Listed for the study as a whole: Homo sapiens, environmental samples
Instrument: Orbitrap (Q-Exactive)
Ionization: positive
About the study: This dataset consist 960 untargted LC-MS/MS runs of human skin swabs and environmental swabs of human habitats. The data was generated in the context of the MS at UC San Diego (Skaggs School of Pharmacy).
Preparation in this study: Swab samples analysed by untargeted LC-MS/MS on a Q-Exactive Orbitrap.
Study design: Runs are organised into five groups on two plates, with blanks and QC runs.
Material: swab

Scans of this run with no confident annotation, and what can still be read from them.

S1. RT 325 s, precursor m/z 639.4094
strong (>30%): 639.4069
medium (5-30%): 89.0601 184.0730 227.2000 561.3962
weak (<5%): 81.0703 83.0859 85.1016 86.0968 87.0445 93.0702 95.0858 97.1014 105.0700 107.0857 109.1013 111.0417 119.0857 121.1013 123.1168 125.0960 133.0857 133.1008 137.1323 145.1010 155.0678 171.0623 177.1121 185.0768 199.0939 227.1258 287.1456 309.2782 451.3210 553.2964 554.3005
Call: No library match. Formula: undetermined. Small ions: 137.1323 C10H17+, 109.1013 C8H13+, 107.0857 C8H11+, 95.0858 C7H11+, 89.0601 C4H9O2+, 81.0703 C6H9+. Commonly read as 89.0601 (polyethylene glycol unit), though other structures fit.

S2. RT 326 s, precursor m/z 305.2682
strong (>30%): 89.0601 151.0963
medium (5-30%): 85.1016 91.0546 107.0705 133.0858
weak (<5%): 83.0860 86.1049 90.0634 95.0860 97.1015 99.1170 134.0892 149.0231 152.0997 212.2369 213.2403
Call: Tentatively 2-[2-(2-undecoxyethoxy)ethoxy]ethanol, CCCCCCCCCCCOCCOCCOCCO or a related isomer (C17H36O4, [M+H]+). (p = 0.61).
Structure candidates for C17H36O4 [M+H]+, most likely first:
  2-[2-(2-undecoxyethoxy)ethoxy]ethanol, CCCCCCCCCCCOCCOCCOCCO, p=61%
  2-[2-[2-(8-methyldecoxy)ethoxy]ethoxy]ethanol, CCC(C)CCCCCCCOCCOCCOCCO, p=4%
  2-[2-[2-(2-methyldecoxy)ethoxy]ethoxy]ethanol, CCCCCCCCC(C)COCCOCCOCCO, p=3%
  none of these, p=32%
Assigned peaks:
  151.0963 = C6H15O4+ (loss of C11H22)
  107.0705 = C4H11O3+ (loss of C13H26O)
  91.0546 = C7H7+
  85.1016 = C6H13+

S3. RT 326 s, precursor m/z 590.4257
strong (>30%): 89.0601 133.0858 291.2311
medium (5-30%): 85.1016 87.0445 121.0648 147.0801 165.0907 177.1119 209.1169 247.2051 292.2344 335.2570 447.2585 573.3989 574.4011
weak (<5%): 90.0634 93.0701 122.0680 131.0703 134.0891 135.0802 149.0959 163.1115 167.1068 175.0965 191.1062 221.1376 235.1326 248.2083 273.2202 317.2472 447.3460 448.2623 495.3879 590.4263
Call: Tentatively CCCCCCCCCc1ccc(OCCOCCOCCOCCOCCOCCOCCOCCO)cc1 or a related isomer (C31H56O9, [M+NH4]+). Likely class: Phenol ethers. (p = 0.52).
Structure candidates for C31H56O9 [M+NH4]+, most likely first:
  CCCCCCCCCc1ccc(OCCOCCOCCOCCOCCOCCOCCOCCO)cc1, p=30%
  CCCCCCC(C)(C)c1ccc(OCCOCCOCCOCCOCCOCCOCCOCCO)cc1, p=20%
  none of these, p=50%
Assigned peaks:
  590.4263 = C31H60NO9+ precursor
  573.3989 = C31H57O9+ (loss of NH3)
  495.3879 = C26H55O8+ (loss of C5H5NO)
  447.2585 = C22H39O9+ (loss of C9H21N)
  291.2311 = C19H31O2+
  247.2051 = C17H27O+
  209.1169 = C12H17O3+
  165.0907 = C10H13O2+
  149.0959 = C10H13O+
  147.0801 = C10H11O+
  131.0703 = C6H11O3+
  121.0648 = C8H9O+
  87.0445 = C4H7O2+
  85.1016 = C6H13+

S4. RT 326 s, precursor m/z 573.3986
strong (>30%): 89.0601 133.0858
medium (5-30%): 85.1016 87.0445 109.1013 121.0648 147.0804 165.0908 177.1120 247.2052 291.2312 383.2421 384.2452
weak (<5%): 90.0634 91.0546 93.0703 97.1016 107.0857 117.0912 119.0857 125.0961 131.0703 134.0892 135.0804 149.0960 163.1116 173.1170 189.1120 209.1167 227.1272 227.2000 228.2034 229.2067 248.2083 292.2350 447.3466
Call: Tentatively CCCCCCCCCc1ccc(OCCOCCOCCOCCOCCOCCOCCOCCO)cc1 or a related isomer (C31H56O9, [M+H]+). (p = 0.52).
Structure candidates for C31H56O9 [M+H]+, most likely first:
  CCCCCCCCCc1ccc(OCCOCCOCCOCCOCCOCCOCCOCCO)cc1, p=25%
  CCCCCCC(C)(C)c1ccc(OCCOCCOCCOCCOCCOCCOCCOCCO)cc1, p=6%
  CCC(C)CCC(CC)c1ccc(OCCOCCOCCOCCOCCOCCOCCOCCO)cc1, p=3%
  none of these, p=66%
Assigned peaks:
  383.2421 = C21H35O6+ (loss of C10H22O3)
  291.2312 = C19H31O2+
  247.2052 = C17H27O+
  227.2000 = C14H27O2+
  209.1167 = C12H17O3+
  165.0908 = C10H13O2+
  149.0960 = C10H13O+
  147.0804 = C10H11O+
  121.0648 = C8H9O+
  109.1013 = C8H13+
  93.0703 = C7H9+
  87.0445 = C4H7O2+
  85.1016 = C6H13+

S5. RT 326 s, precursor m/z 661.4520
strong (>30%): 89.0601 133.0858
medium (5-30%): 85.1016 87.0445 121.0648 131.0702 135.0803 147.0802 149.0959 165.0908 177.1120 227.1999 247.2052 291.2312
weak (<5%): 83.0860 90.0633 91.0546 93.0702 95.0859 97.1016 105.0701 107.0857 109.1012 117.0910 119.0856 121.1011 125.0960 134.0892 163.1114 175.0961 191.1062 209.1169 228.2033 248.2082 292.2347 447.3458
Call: Tentatively CCCCCCCCCc1ccc(OCCOCCOCCOCCOCCOCCOCCOCCOCCOCCO)cc1 or a related isomer (C35H64O11, [M+H]+). (p = 0.52).
Structure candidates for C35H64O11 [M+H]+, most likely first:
  CCCCCCCCCc1ccc(OCCOCCOCCOCCOCCOCCOCCOCCOCCOCCO)cc1, p=28%
  CC(C)C(C)CC(C)(C)c1ccc(OCCOCCOCCOCCOCCOCCOCCOCCOCCOCCO)cc1, p=7%
  CCCCCCC(C)(C)c1ccc(OCCOCCOCCOCCOCCOCCOCCOCCOCCOCCO)cc1, p=3%
  CCC(C)CCC(CC)c1ccc(OCCOCCOCCOCCOCCOCCOCCOCCOCCOCCO)cc1, p=3%
  CC(C)CCCCCCc1ccc(OCCOCCOCCOCCOCCOCCOCCOCCOCCOCCO)cc1, p=3%
  none of these, p=56%
Assigned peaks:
  291.2312 = C19H31O2+
  247.2052 = C17H27O+
  227.1999 = C14H27O2+
  177.1120 = C8H17O4+
  165.0908 = C10H13O2+
  163.1114 = C11H15O+
  149.0959 = C10H13O+
  147.0802 = C10H11O+
  135.0803 = C9H11O+
  131.0702 = C6H11O3+
  121.0648 = C8H9O+
  93.0702 = C7H9+
  89.0601 = C4H9O2+
  87.0445 = C4H7O2+
  85.1016 = C6H13+

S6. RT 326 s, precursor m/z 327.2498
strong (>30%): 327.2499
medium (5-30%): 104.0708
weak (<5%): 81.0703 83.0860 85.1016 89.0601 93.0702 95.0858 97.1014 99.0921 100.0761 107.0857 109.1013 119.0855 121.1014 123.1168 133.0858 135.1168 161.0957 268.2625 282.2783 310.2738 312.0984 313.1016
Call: Likely formula C17H36O4 ([M+Na]+, ion C17H36NaO4+). Another ion of the same compound would help confirm this. (p = 0.90).
Assigned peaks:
  327.2499 = C17H36NaO4+ precursor
  135.1168 = C10H15+ (loss of C7H21NaO4)
  123.1168 = C9H15+
  121.1014 = C9H13+
  119.0855 = C9H11+
  109.1013 = C8H13+
  107.0857 = C8H11+
  97.1014 = C7H13+
  95.0858 = C7H11+
  93.0702 = C7H9+
  85.1016 = C6H13+
  83.0860 = C6H11+
  81.0703 = C6H9+

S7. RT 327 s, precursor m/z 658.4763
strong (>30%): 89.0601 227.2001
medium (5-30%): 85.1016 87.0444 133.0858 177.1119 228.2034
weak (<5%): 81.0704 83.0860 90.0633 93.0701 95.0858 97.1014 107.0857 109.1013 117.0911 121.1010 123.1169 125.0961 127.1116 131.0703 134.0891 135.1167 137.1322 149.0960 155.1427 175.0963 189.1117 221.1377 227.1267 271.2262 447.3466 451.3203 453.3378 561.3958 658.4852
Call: Tentatively CCCCCCCCCCCC(=O)OCCOCCOCCOCCOCCOCCOCCOCCOCCOCCO or a related isomer (C32H64O12, [M+NH4]+). Likely class: Fatty Acyls. (p = 0.67).
Structure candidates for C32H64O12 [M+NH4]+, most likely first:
  CCCCCCCCCCCC(=O)OCCOCCOCCOCCOCCOCCOCCOCCOCCOCCO, p=67%
  none of these, p=33%
Assigned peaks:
  227.2001 = C14H27O2+
  177.1119 = C8H17O4+
  95.0858 = C7H11+
  89.0601 = C4H9O2+
  87.0444 = C4H7O2+
  85.1016 = C6H13+

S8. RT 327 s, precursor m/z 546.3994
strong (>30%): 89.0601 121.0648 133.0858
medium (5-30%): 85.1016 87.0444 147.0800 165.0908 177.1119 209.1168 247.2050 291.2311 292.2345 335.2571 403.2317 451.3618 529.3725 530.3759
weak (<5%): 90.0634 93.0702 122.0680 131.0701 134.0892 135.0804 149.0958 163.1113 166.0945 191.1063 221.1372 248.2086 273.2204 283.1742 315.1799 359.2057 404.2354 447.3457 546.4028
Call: Tentatively CCCCCCCCCc1ccc(OCCOCCOCCOCCOCCOCCOCCO)cc1 or a related isomer (C29H52O8, [M+NH4]+). Likely class: Benzene and substituted derivatives. (p = 0.52).
Structure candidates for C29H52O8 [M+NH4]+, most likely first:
  CCCCCCCCCc1ccc(OCCOCCOCCOCCOCCOCCOCCO)cc1, p=22%
  CCCCCCC(C)(C)c1ccc(OCCOCCOCCOCCOCCOCCOCCO)cc1, p=18%
  none of these, p=60%
Assigned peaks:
  546.4028 = C29H56NO8+ precursor
  529.3725 = C29H53O8+ (loss of NH3)
  451.3618 = C24H51O7+ (loss of C5H5NO)
  403.2317 = C20H35O8+ (loss of C9H21N)
  291.2311 = C19H31O2+
  247.2050 = C17H27O+
  209.1168 = C12H17O3+
  165.0908 = C10H13O2+
  147.0800 = C10H11O+
  121.0648 = C8H9O+
  87.0444 = C4H7O2+
  85.1016 = C6H13+
